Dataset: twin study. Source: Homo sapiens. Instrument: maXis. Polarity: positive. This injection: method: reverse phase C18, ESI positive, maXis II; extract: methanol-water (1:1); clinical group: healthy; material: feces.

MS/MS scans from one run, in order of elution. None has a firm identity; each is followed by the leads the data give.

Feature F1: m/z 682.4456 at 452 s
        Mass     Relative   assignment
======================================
    528.3951           43 C37H52O2+•
    527.3882          100  C37H51O2+
    424.3665           19
    423.3623           95   C30H47O+
    406.3543           27
    405.3604           29 C26H47NO2+•
    231.1826           14
    218.1921           15
    203.1809           37
    189.1620           60    C14H21+
    145.1019           14
    138.0532           33
    133.1001           22    C10H13+
    121.1035           12
    119.0858           30     C9H11+
    109.1015           31     C8H13+
    107.0864           12
     95.0863           26
Interpretation: Tentative composition C44H60NO5+. (p = 0.58).
Possible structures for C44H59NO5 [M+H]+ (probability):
  7-Epizucchini factor A, CC1(COC(=O)c2ccccc2)CCC2(C)CCC3(C)C4=C(CCC3(C)C2C1)C1(C)CCC(OC(=O)c2ccc(N)cc2)C(C)(C)C1CC4O 0.33
  not listed 0.67

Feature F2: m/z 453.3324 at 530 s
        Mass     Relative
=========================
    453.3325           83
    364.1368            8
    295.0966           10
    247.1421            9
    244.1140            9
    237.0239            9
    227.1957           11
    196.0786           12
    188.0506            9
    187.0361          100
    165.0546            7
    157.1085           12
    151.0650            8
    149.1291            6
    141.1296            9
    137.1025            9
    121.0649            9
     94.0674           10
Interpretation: Tentative composition C30H45O3+. This scan alone may not settle the call. Some main peaks are unassigned, so the spectrum may be mixed.

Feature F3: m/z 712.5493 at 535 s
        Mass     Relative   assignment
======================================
    712.5499           12 C44H74NO6+ precursor
    432.3018            9
    431.2952           29
    430.2939          100 C26H40NO4+
    412.2862           17
    356.2668           28
    355.2607           53  C24H35O2+
    337.2526           44   C24H33O+
    310.2637           14   C23H34+•
    309.2562           35    C23H33+
    245.1502           17
    227.1411           11   C16H19O+
    215.1767           12
    211.1478            9    C16H19+
    209.1335            9
    159.1120            8
    143.0827            9
    136.1233           10
Interpretation: Likely formula C44H73NO6 ([M+H]+, ion C44H74NO6+). (p = 0.86).
Possible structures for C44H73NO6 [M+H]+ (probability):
  CCCCCCCCC=CCCCCCCCC(=O)OC1CCC2(C)C(CCC3C2CC(=O)C2(C)C(C(C)CCC(=O)NCC(=O)O)CCC32)C1 (in silico) 0.16
  not listed 0.84

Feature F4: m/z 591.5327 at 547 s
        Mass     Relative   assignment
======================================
    327.3347            6
    312.2969           20
    311.2938          100  C20H39O2+
    266.2599           11
    265.2515           50   C18H33O+
    247.2438           27
    213.1826            3
    197.0772            3
    181.1598            4
    163.1500            3
    153.1259            6   C10H17O+
    149.1329            8    C11H17+
    143.1040            4
    139.1111            7    C9H15O+
    135.1152            7
    125.1031            4
    111.1175            3
     97.1014            9     C7H13+
Interpretation: Tentative composition C38H71O4+. This scan alone may not settle the call. (p = 0.89).
Possible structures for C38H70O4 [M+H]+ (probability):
  Polyoxyethylene dioleate, CCCCCCCCC=CCCCCCCCC(=O)OCCOC(=O)CCCCCCCC=CCCCCCCCC 0.22
  3-octadec-9-enoyloxyicos-11-enoic acid, CCCCCCCCC=CCCCCCCCC(=O)OC(CCCCCCCC=CCCCCCCCC)CC(=O)O 0.13
  2-[(Z)-octadec-9-enoyl]oxyicos-12-enoic acid, CCCCCCCC=CCCCCCCCCCC(OC(=O)CCCCCCCC=CCCCCCCCC)C(=O)O 0.05
  2-[(15Z,18Z)-tetracosa-15,18-dienoyl]oxytetradecanoic acid, CCCCCC=CCC=CCCCCCCCCCCCCCC(=O)OC(CCCCCCCCCCCC)C(=O)O 0.05
  2-[(13Z,16Z)-docosa-13,16-dienoyl]oxyhexadecanoic acid, CCCCCC=CCC=CCCCCCCCCCCCC(=O)OC(CCCCCCCCCCCCCC)C(=O)O 0.04
  not listed 0.51

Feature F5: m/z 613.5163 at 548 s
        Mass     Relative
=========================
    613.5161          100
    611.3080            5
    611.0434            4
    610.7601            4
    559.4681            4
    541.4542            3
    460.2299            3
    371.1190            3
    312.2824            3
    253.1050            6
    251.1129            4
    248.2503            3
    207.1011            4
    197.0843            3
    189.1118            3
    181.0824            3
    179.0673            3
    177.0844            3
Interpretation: Ion formula C38H70NaO4+; adduct and structure open. This ion alone may not settle the call.

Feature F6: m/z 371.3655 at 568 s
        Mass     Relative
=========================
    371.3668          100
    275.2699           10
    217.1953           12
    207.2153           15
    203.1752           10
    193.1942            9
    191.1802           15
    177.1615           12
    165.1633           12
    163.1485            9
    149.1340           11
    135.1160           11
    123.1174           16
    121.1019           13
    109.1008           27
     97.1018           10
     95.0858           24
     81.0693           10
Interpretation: Ion formula C27H47+; adduct and structure open. This scan alone may not settle the call.

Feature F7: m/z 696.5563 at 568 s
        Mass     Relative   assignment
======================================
    418.3154           12
    417.3153           17
    416.3134          100 C26H42NO3+
    342.2872            7
    341.2858           11
    323.2744           11
    252.1590            6 C14H22NO3+
    227.1775            5    C17H23+
    213.1636            6    C16H21+
    211.1501            7
    203.1771            9
    177.1290            6
    173.1334            5
    159.1179            5
    147.1157           13    C11H15+
    145.0983            6
    136.1184            5
     83.0841            6
Interpretation: Tentative composition C44H74NO5+. This scan alone may not settle the call. (p = 0.77).
Possible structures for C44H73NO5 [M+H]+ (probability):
  CCCCCC=CCC=CCCCCCCCC(=O)OC1CCC2(C)C(CCC3C2CCC2(C)C(C(C)CCC(=O)NCC(=O)O)CCC32)C1 0.16
  not listed 0.84
